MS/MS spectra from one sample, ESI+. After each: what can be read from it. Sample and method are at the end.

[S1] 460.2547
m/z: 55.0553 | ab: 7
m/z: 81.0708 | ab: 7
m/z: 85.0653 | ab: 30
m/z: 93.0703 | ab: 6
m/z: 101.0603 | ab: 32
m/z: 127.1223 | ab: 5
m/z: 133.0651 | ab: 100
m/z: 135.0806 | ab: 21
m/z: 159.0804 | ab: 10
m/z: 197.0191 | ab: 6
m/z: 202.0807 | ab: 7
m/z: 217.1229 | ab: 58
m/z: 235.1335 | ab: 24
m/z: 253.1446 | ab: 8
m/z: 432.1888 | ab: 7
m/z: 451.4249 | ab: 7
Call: Candidate ion formulas, none certain: C22H38NO9+ (72% of fragment height). The first would be C22H34O9 as [M+NH4]+. If C22H38NO9+: assigned ions: 253.1446 C14H21O4+, 235.1335 C14H19O3+, 217.1229 C14H17O2+, 159.0804 C11H11O+, 135.0806 C9H11O+, 133.0651 C9H9O+, 101.0603 C5H9O2+, 93.0703 C7H9+, 85.0653 C5H9O+, 81.0708 C6H9+, 55.0553 C4H7+. tR 3.7 min.

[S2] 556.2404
m/z: 137.0599 | ab: 91 | ann: C8H9O2+
m/z: 153.0549 | ab: 12 | ann: C8H9O3+
m/z: 163.0752 | ab: 15 | ann: C10H11O2+
m/z: 175.0749 | ab: 36 | ann: C11H11O2+
m/z: 187.0755 | ab: 66 | ann: C12H11O2+
m/z: 189.0919 | ab: 38 | ann: C12H13O2+
m/z: 205.0854 | ab: 9
m/z: 217.0490 | ab: 11
m/z: 217.0860 | ab: 28 | ann: C13H13O3+
m/z: 235.0591 | ab: 14
m/z: 249.0759 | ab: 29 | ann: C13H13O5+
m/z: 291.1024 | ab: 22 | ann: C19H15O3+
m/z: 311.1292 | ab: 36
m/z: 323.1292 | ab: 51
m/z: 334.9807 | ab: 13
m/z: 335.0197 | ab: 19
m/z: 341.1021 | ab: 9
m/z: 341.1389 | ab: 100
Call: Composition C26H38NO12+; not identified further. Class: Lignan glycosides. tR 2.1 min.

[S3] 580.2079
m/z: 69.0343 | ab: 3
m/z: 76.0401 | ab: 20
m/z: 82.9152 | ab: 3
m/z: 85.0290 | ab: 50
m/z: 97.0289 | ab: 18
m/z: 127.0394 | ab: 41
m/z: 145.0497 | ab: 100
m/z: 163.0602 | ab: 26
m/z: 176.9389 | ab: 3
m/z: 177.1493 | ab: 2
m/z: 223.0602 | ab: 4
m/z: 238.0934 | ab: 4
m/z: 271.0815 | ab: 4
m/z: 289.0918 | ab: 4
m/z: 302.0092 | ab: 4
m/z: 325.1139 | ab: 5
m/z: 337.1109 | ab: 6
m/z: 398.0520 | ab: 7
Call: Fragments with one fitting formula: 127.0394 C6H7O3+, 97.0289 C5H5O2+, 85.0290 C4H5O2+, 76.0401 C2H6NO2+. Candidate ion formulas, none certain: C33H30N3O7+ (84% of fragment height). tR 1.8 min.

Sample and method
Sample origin: Eryngium yuccifolium
Instrument: Orbitrap Fusion
Sample: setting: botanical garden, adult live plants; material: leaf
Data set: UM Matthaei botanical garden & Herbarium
Keywords: Plant peptides
